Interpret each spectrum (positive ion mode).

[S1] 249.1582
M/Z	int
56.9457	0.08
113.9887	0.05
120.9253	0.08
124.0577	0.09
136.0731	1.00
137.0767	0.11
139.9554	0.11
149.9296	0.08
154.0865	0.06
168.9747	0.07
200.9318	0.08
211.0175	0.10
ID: Ion formula C12H22N2NaO2+; adduct and structure open. This scan alone may not settle the call. RT 2.7 min.
Peaks: 154.0865 = C8H12NO2+ (C4H10NNa lost) | 136.0731 = C6H11NNaO+

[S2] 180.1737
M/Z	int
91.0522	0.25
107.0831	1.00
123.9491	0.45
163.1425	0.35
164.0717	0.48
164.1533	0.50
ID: Tentative composition C12H22N+. Some main peaks are unassigned, so the spectrum may be mixed. RT 2.8 min.

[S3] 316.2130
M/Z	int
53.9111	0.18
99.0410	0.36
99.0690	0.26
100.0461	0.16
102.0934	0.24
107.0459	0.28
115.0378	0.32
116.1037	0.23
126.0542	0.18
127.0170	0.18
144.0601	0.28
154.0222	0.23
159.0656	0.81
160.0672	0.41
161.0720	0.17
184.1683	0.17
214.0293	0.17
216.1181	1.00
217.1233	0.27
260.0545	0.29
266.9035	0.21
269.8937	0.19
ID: Tentative composition C16H30NO5+. This scan alone may not settle the call. Some main peaks are unassigned, so the spectrum may be mixed. RT 2.9 min.

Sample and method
MS platform: maXis
Preparation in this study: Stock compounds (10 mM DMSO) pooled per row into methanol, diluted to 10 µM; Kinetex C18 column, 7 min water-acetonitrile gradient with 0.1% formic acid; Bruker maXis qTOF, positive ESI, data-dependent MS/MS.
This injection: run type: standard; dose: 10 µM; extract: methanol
Dataset: NIH Pharmacologically Active Library
MassIVE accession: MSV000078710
